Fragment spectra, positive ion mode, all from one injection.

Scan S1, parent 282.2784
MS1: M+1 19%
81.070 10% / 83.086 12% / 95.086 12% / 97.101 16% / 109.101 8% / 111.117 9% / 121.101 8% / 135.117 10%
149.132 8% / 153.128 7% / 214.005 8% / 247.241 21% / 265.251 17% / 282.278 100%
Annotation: Composition C18H36NO+; not identified further. tR 318 s. Energy setting: 25.
Peak assignments: 81.070 C6H9+; 83.086 C6H11+; 95.086 C7H11+; 97.101 C7H13+; 109.101 C8H13+; 111.117 C8H15+; 121.101 C9H13+; 135.117 C10H15+; 149.132 C11H17+; 153.128 C10H17O+; 282.278 C18H36NO+ (precursor)

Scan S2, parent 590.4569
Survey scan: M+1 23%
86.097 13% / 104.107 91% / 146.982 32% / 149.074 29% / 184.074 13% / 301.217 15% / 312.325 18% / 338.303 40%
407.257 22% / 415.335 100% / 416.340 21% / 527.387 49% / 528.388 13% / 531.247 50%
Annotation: Low-mass fragments fit 104.107 C5H14NO+, 86.097 C5H12N+. No formula scored well. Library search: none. tR 303 s. Energy setting: 25.

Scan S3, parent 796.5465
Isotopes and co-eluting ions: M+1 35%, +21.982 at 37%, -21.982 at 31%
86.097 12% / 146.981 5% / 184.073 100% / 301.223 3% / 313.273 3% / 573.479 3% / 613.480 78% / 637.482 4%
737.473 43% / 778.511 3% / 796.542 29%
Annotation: Best ion formula, uncertain: C42H80NNaO9P+. This ion alone may not settle the call. tR 304 s. Energy setting: 25.
Peak assignments: 86.097 C5H12N+; 146.981 C2H5NaO4P+; 737.473 C39H71NaO9P+; 796.542 C42H80NNaO9P+ (precursor)

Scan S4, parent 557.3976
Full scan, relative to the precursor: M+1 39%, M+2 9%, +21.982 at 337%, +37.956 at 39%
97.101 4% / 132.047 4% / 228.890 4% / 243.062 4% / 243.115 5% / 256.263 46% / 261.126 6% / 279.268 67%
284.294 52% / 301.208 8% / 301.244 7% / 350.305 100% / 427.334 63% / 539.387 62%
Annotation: Best ion formula, uncertain: C30H57N2O5S+. tR 308 s. Energy setting: 25.
Peak assignments: 97.101 C7H13+; 261.126 C11H21N2O3S+; 279.268 C19H35O+; 350.305 C22H40NO2+; 539.387 C30H55N2O4S+

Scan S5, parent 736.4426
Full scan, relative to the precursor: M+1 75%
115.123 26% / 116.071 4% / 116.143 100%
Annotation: Low-mass fragments fit 116.143 C7H18N+, 115.123 C6H15N2+. No formula scored well. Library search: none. tR 294 s. Energy setting: 25.

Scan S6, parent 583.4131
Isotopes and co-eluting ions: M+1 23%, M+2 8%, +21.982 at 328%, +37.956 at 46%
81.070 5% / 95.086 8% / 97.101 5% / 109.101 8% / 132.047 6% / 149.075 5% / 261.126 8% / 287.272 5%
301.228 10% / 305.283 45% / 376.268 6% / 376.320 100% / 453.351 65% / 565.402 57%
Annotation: Best ion formula, uncertain: C32H59N2O5S+. tR 315 s. Energy setting: 25.
Peak assignments: 81.070 C6H9+; 95.086 C7H11+; 97.101 C7H13+; 109.101 C8H13+; 132.047 C5H10NOS+; 149.075 C5H13N2OS+; 301.228 C19H29N2O+; 305.283 C21H37O+; 376.268 C23H38NOS+; 453.351 C26H49N2O2S+; 565.402 C32H57N2O4S+

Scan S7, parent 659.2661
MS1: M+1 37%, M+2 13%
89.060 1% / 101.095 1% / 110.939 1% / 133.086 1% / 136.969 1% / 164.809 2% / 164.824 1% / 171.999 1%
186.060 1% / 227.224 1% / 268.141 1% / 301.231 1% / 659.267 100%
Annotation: Composition C33H50KO7P2+; not identified further. This ion alone may not settle the call. tR 299 s. Energy setting: 25.

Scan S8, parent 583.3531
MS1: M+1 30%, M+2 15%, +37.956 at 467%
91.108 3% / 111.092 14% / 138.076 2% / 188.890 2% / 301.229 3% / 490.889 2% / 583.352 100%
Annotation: C29H56KN2O5S+; most likely C29H56N2O5S as [M+K]+. No structure assigned. Likely class: Fatty Acyls. This ion alone may not settle the call. tR 308 s. Energy setting: 25.
Peak assignments: 111.092 C6H11N2+; 138.076 C4H12NO4+; 583.352 C29H56KN2O5S+ (precursor)

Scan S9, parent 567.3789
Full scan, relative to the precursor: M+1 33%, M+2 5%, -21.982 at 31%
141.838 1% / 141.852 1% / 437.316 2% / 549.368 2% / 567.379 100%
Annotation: C29H56N2NaO5S+; most likely C29H56N2O5S as [M+Na]+. No structure assigned. Likely class: Fatty Acyls. This ion alone may not settle the call. tR 306 s. Energy setting: 25.
Peak assignments: 549.368 C29H54N2NaO4S+; 567.379 C29H56N2NaO5S+ (precursor)

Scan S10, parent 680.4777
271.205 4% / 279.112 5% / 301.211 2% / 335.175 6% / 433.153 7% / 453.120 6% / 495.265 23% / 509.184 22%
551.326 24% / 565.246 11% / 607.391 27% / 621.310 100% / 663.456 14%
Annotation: Best ion formula, uncertain: C42H67NO4P+. This ion alone may not settle the call. Some main peaks are unassigned, so the spectrum may be mixed. The spectrum may be mixed. tR 298 s. Energy setting: 25.

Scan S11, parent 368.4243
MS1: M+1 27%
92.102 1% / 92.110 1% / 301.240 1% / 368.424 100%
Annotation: Best ion formula, uncertain: C25H54N+. tR 314 s. Energy setting: 25.

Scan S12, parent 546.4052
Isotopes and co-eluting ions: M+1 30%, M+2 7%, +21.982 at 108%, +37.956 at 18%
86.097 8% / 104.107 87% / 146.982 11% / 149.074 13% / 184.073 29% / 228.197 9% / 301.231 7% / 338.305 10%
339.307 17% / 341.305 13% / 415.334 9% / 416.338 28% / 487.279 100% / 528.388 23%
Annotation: Low-mass fragments fit 104.107 C5H14NO+, 86.097 C5H12N+. No formula scored well. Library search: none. tR 310 s. Energy setting: 25.

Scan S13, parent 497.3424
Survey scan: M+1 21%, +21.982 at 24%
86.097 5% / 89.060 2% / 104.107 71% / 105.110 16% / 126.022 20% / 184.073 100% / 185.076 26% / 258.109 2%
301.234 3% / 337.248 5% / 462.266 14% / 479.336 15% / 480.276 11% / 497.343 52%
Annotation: Composition C24H51NO7P+; not identified further. Likely class: Glycerophospholipids. What was isolated is the M+1 isotope of that ion. tR 294 s. Energy setting: 25.

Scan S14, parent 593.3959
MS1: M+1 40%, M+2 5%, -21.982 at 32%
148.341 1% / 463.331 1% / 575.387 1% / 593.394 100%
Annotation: C31H58N2NaO5S+; most likely C31H58N2O5S as [M+Na]+. No structure assigned. This ion alone may not settle the call. tR 306 s. Energy setting: 25.
Peak assignments: 575.387 C31H56N2NaO4S+; 593.394 C31H58N2NaO5S+ (precursor)

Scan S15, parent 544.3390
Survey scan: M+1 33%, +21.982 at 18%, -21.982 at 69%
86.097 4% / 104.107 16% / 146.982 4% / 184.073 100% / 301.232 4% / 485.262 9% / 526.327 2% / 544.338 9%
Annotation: Likely the lipid LPC 20:4 (C28H50NO7P, [M+H]+). tR 314 s. Energy setting: 25.
Peak assignments: 86.097 C5H12N+; 104.107 C5H14NO+; 184.073 C5H15NO4P+; 544.338 C28H51NO7P+ (precursor)

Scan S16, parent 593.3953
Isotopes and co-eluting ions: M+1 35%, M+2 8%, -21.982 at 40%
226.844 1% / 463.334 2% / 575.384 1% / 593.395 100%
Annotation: C31H58N2NaO5S+; most likely C31H58N2O5S as [M+Na]+. No structure assigned. This ion alone may not settle the call. tR 313 s. Energy setting: 25.
Peak assignments: 463.334 C25H48N2NaO2S+; 575.384 C31H56N2NaO4S+; 593.395 C31H58N2NaO5S+ (precursor)

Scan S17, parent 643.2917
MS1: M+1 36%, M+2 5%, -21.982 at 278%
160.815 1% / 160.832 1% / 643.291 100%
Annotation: Composition C33H50NaO7P2+; not identified further. This ion alone may not settle the call. tR 298 s. Energy setting: 25.

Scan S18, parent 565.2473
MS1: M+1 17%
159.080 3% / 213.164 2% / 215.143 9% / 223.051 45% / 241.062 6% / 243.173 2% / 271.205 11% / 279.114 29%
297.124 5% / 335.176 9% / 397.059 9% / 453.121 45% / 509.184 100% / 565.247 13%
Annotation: Best ion formula, uncertain: C29H43O7P2+. tR 293 s. Energy setting: 25.
Peak assignments: 215.143 C15H19O+; 223.051 C11H12O3P+; 241.062 C11H14O4P+; 279.114 C8H25O6P2+; 335.176 C12H33O6P2+; 397.059 C17H19O7P2+; 453.121 C21H27O7P2+; 509.184 C25H35O7P2+; 565.247 C29H43O7P2+ (precursor)

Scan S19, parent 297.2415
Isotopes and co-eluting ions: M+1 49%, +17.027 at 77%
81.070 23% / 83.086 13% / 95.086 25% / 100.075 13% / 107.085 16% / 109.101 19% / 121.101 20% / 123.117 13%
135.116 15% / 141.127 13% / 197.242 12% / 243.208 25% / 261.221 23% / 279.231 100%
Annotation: Neutral losses: 2 H2O to 261.221. Low-mass fragments fit 135.116 C10H15+, 123.117 C9H15+, 121.101 C9H13+, 109.101 C8H13+, 107.085 C8H11+, 95.086 C7H11+, 83.086 C6H11+, 81.070 C6H9+. No formula scored well. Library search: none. tR 300 s. Energy setting: 25.

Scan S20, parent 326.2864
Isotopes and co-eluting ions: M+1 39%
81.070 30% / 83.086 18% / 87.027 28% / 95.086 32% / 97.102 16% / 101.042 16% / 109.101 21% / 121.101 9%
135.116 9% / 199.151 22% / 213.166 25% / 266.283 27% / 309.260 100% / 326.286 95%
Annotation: Neutral losses: NH3 to 309.260. Low-mass fragments fit 121.101 C9H13+, 109.101 C8H13+, 97.102 C7H13+, 95.086 C7H11+, 83.086 C6H11+, 81.070 C6H9+. No formula scored well. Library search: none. tR 297 s. Energy setting: 25.

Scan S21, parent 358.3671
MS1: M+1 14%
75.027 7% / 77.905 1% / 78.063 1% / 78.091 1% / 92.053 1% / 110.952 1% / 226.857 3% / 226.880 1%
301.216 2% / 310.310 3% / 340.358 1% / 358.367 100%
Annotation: Best ion formula, uncertain: C22H48NO2+. tR 308 s. Energy setting: 25.

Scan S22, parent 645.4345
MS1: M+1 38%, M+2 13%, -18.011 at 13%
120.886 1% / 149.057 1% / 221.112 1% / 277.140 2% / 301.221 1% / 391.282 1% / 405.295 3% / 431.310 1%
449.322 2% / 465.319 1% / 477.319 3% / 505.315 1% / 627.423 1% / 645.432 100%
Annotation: Best ion formula, uncertain: C36H62NaO8+. This ion alone may not settle the call. tR 315 s. Energy setting: 25.

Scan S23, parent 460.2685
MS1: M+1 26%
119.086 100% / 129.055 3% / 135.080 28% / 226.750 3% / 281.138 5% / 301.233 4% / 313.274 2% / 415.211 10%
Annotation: Formula candidates: C26H38NO6+ 0.89. Under C26H38NO6+: assigned ions: 415.211 C24H31O6+, 281.138 C15H21O5+, 135.080 C9H11O+, 119.086 C9H11+. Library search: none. tR 315 s. Energy setting: 25.

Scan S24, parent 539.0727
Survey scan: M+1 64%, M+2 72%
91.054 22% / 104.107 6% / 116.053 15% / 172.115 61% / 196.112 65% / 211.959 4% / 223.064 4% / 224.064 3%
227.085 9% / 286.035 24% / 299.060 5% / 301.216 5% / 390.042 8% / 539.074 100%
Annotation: Low-mass fragments fit 104.107 C5H14NO+, 91.054 C7H7+. No formula scored well. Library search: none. tR 302 s. Energy setting: 25.

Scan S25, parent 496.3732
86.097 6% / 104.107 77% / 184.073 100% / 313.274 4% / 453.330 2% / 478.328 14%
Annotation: A weak lead: LPC O-17:0, C25H54NO6P, [M+H]+. The spectrum may be mixed. tR 299 s. Energy setting: 25.
Peak assignments: 86.097 C5H12N+; 104.107 C5H14NO+; 184.073 C5H15NO4P+

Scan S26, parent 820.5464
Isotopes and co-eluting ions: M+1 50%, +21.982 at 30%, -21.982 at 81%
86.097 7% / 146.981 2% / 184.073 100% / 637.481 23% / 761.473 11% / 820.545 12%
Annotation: Likely the lipid PC 38:7;O (C46H78NO9P, [M+H]+). tR 315 s. Energy setting: 25.
Peak assignments: 86.097 C5H12N+; 184.073 C5H15NO4P+; 637.481 C34H70O8P+; 761.473 C43H70O9P+; 820.545 C46H79NO9P+ (precursor)

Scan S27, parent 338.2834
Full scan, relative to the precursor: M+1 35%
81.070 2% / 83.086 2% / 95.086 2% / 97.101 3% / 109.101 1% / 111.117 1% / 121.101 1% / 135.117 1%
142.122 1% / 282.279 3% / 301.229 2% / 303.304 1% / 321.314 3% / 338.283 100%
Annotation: Low-mass fragments fit 135.117 C10H15+, 121.101 C9H13+, 111.117 C8H15+, 109.101 C8H13+, 97.101 C7H13+, 95.086 C7H11+, 83.086 C6H11+, 81.070 C6H9+. No formula scored well. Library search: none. tR 313 s. Energy setting: 25.

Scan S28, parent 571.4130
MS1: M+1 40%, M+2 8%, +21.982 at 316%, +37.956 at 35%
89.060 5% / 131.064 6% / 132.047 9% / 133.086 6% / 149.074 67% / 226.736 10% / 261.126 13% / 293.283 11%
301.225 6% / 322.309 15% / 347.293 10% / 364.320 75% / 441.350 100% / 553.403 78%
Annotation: C31H59N2O5S+; most likely C31H58N2O5S as [M+H]+. No structure assigned. tR 308 s. Energy setting: 25.
Peak assignments: 131.064 C5H11N2S+; 132.047 C5H10NOS+; 149.074 C5H13N2OS+; 553.403 C31H57N2O4S+
Structure candidates for C31H58N2O5S [M+H]+, most likely first: 0.16 CCCCCCCCC=CCCCCCCCCCC(=O)SCCNC(=O)CCNC(=O)C(O)C(C)(C)CO (in silico); 0.84 not listed

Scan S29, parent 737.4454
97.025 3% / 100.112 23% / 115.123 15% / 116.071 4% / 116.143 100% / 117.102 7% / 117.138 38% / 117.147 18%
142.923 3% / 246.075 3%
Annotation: Low-mass fragments fit 117.138 C6H17N2+, 117.102 C5H13N2O+, 116.143 C7H18N+, 115.123 C6H15N2+, 100.112 C6H14N+. No formula scored well. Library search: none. tR 298 s. Energy setting: 25.

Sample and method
Mass spectrometer: Thermo Q Exactive Plus Orbitrap
Study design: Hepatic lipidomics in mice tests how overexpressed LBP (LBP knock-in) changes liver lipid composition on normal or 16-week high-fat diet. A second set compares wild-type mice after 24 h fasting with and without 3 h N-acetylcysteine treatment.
Run details: run type: pooled QC; method: positive mode, reversed phase C18; chromatography: Reversed phase; ACQUITY UPLC CSH C18 (100 x 2.1mm,1.7um); material: Liver
Title: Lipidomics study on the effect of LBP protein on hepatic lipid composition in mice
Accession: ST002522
